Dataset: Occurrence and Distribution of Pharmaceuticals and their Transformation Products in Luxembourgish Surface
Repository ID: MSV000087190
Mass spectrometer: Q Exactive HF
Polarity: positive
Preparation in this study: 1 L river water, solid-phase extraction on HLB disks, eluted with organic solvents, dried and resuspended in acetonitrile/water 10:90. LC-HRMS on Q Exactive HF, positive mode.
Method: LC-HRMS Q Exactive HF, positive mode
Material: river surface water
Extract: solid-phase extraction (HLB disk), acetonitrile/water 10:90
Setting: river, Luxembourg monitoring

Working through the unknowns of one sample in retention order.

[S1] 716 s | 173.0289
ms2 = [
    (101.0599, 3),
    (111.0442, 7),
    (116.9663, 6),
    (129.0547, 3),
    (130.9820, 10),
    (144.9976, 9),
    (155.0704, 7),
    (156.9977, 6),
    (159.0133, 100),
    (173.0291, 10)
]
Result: No formula scored well. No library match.

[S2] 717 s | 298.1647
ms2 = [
    (91.0544, 5, "C7H7+"),
    (103.0392, 2),
    (132.0810, 3),
    (133.0888, 8),
    (134.0966, 20, "C9H12N+ (C6H12O5 lost)"),
    (145.0889, 3),
    (160.1124, 68, "C11H14N+ (C4H10O5 lost)"),
    (195.0592, 2),
    (222.1492, 9, "C13H20NO2+ (C2H4O3 lost)"),
    (236.1284, 100, "C13H18NO3+ (C2H6O2 lost)"),
    (239.1180, 2),
    (298.1648, 52, "precursor")
]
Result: Best ion formula, uncertain: C15H24NO5+.

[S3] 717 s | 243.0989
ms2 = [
    (55.0545, 51, "C4H7+ (C4H13O6P lost)"),
    (57.0702, 100, "C4H9+ (C4H11O6P lost)"),
    (83.0857, 36, "C6H11+ (C2H9O6P lost)"),
    (98.9844, 59, "H4O4P+ (C8H16O2 lost)"),
    (101.0963, 55, "C6H13O+ (C2H7O5P lost)"),
    (105.0338, 31, "C7H5O+ (CH15O5P lost)"),
    (125.0001, 18, "C2H6O4P+ (C6H14O2 lost)"),
    (137.0457, 26),
    (143.0107, 32, "C2H8O5P+ (C6H12O lost)"),
    (164.9607, 18),
    (180.0633, 94),
    (197.0898, 18),
    (215.1070, 26),
    (243.1009, 40, "precursor")
]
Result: Best ion formula, uncertain: C8H20O6P+. Class: Organic phosphoric acids and derivatives.
Structure candidates for C8H19O6P [M+H]+, most likely first: 2-(2-butoxyethoxy)ethyl dihydrogen phosphate, CCCCOCCOCCOP(=O)(O)O 0.30; 2-butoxyethyl 2-hydroxyethyl hydrogen phosphate, CCCCOCCOP(=O)(O)OCCO 0.08; dibutoxy hydrogen phosphate, CCCCOOP(=O)(O)OOCCCC 0.04; butyl 2-(2-hydroxyethoxy)ethyl hydrogen phosphate, CCCCOP(=O)(O)OCCOCCO 0.03; something else 0.55
